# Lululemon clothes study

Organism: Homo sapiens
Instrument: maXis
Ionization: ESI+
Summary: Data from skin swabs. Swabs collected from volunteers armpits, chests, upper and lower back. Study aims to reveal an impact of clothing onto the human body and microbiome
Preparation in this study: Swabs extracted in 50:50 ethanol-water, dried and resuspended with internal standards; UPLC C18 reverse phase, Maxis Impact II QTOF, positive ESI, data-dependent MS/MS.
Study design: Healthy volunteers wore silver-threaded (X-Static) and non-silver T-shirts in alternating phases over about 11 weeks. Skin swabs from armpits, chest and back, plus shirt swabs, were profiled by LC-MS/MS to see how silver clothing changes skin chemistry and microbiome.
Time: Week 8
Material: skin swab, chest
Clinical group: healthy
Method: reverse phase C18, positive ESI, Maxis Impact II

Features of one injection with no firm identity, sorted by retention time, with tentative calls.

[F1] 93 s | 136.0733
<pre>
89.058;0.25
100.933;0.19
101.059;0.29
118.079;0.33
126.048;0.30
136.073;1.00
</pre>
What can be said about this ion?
Ion formula probably C6H11NNaO+. A better scan would help confirm this. Some main peaks are unassigned, so the spectrum may be mixed.

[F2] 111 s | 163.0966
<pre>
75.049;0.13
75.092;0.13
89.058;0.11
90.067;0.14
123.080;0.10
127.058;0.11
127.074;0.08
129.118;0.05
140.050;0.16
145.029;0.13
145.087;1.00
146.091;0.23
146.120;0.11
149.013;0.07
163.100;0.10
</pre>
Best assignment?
Likely formula C7H14O4 ([M+H]+, ion C7H15O4+). (p = 0.71).
Candidates for C7H14O4 [M+H]+, with the chance of each: 1-butyrylglycerol, CCCC(=O)OCC(O)CO 39%; other 61%
Peak formulas, by exact mass: 145.087: C7H13O3+ (H2O lost); 127.074: C7H11O2+ (2 H2O lost)

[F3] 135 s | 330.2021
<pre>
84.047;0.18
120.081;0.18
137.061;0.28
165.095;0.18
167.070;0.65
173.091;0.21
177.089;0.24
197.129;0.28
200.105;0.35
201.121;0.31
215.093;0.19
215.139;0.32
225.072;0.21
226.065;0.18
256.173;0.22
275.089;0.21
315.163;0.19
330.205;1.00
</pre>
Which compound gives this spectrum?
Candidate ion formulas, none certain: C15H28N3O5+ (score 0.11, explains 64%).

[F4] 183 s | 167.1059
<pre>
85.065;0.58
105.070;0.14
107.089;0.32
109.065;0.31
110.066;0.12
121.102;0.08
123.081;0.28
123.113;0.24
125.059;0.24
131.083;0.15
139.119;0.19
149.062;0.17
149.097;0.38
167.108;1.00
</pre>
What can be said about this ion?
Likely formula C10H14O2 ([M+H]+, ion C10H15O2+). (p = 0.82).
Candidates for C10H14O2 [M+H]+, with the chance of each: Camphorquinone, CC12CCC(C(=O)C1=O)C2(C)C 29%; C=C(C)C1CC(=O)C2(C)OC2C1 11%; 1,5-dimethyl-7-methylidene-8-oxabicyclo[3.2.1]octan-2-one, C=C1CC2(C)CCC(=O)C1(C)O2 7%; other 53%
Peak formulas, by exact mass: 167.108: precursor; 149.097: C10H13O+ (H2O lost); 125.059: C7H9O2+ (C3H6 lost); 123.081: C8H11O+ (C2H4O lost); 121.102: C9H13+ (CH2O2 lost); 109.065: C7H9O+ (C3H6O lost); 105.070: C8H9+ (C2H6O2 lost); 85.065: C5H9O+ (C5H6O lost)

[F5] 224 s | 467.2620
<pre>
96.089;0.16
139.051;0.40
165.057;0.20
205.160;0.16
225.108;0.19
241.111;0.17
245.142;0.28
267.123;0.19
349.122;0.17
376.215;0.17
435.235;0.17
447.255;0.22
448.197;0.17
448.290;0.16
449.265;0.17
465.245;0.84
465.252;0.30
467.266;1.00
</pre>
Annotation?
Precursor loses HF to 447.255, CH4O to 435.235.

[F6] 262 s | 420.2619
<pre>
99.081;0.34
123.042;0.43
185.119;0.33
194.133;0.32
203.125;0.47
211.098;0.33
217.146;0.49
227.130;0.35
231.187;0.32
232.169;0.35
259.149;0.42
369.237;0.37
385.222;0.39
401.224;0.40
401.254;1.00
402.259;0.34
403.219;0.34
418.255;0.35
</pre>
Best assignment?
Unknown.

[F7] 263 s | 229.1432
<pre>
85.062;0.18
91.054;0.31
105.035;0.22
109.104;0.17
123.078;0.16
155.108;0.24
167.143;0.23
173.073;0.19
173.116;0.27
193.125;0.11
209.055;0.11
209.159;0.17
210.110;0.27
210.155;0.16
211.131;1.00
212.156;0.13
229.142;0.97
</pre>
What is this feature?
Ion formula probably C12H21O4+. Another ion of the same compound would help confirm this. (p = 0.64).
Peak formulas, by exact mass: 229.142: precursor; 211.131: C12H19O3+ (H2O lost); 173.116: C9H17O3+ (C3H4O lost); 167.143: C11H19O+ (CH2O3 lost); 155.108: C9H15O2+ (C3H6O2 lost); 105.035: C7H5O+ (C5H16O3 lost); 91.054: C7H7+ (C5H14O4 lost)

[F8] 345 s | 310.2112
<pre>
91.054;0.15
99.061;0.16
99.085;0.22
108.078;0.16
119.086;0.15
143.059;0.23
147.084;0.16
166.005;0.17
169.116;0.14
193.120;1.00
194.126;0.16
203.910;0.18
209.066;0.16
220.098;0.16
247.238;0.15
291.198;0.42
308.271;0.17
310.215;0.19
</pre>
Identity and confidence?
Candidate ion formulas, none certain: C16H28N3O3+ (score 0.08, explains 46%).

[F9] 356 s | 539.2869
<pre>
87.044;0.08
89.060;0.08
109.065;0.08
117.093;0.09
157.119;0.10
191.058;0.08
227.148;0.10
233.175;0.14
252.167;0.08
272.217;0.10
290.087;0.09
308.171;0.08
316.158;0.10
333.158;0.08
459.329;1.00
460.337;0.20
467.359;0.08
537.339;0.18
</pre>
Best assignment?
Fragments with one fitting formula: 117.093 C6H13O2+, 89.060 C4H9O2+, 87.044 C4H7O2+.

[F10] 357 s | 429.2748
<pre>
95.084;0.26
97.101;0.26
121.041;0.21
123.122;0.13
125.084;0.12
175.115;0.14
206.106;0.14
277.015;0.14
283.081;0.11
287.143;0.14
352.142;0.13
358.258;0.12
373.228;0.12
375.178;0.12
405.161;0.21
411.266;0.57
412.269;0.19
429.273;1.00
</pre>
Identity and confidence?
Precursor loses H2O to 411.266. Fragments with one fitting formula: 97.101 C7H13+.

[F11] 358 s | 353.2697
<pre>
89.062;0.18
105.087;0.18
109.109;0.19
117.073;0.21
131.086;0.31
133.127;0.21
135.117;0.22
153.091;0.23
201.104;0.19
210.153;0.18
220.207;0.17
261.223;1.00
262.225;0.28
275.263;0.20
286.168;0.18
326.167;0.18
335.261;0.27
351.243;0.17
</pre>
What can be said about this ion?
Ion formula probably C21H37O4+. Some main peaks are unassigned, so the spectrum may be mixed.

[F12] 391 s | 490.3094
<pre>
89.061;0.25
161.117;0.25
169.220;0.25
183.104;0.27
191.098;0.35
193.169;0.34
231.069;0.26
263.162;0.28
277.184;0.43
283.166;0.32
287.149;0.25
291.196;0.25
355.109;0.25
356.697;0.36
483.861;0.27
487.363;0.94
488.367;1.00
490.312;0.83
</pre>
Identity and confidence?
Fragments with one fitting formula: 89.061 C4H9O2+. Possible markers: 89.061 (polyethylene glycol unit).

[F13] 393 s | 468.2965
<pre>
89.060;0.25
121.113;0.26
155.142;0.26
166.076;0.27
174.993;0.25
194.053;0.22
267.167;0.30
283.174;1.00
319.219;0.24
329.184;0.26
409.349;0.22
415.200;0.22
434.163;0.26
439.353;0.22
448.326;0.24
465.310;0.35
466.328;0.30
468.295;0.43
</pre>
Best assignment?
Fragments with one fitting formula: 89.060 C4H9O2+. Possible markers: 89.060 (polyethylene glycol unit).

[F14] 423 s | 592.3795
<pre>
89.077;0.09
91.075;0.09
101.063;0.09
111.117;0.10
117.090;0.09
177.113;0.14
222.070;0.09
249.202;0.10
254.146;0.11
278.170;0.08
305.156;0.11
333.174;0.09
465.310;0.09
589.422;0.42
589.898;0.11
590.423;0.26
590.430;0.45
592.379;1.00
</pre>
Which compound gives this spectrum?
Fragments with one fitting formula: 111.117 C8H15+, 91.075 C4H11O2+.

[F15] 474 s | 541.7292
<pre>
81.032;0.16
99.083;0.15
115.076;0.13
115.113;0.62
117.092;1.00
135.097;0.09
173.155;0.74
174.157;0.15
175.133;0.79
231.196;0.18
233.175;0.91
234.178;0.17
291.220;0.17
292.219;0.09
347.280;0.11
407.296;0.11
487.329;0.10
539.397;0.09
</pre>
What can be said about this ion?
Unknown.

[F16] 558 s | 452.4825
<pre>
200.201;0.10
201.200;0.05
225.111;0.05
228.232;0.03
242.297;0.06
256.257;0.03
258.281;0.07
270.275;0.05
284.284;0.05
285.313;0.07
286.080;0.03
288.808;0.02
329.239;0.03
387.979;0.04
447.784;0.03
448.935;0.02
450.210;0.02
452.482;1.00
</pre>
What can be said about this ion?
Candidate ion formulas, none certain: C30H62NO+ (score 0.22, explains 29%).

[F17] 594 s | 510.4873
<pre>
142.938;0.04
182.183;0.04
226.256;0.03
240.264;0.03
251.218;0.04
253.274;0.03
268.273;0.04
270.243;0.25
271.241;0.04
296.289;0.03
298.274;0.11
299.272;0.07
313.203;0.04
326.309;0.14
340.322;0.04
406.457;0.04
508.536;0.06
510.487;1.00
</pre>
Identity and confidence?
Ion formula probably C32H64NO3+. (p = 0.54).
Peak formulas, by exact mass: 510.487: precursor; 340.322: C21H42NO2+ (C11H22O lost); 326.309: C20H40NO2+ (C12H24O lost); 298.274: C18H36NO2+; 271.241: C20H31+; 270.243: C16H32NO2+
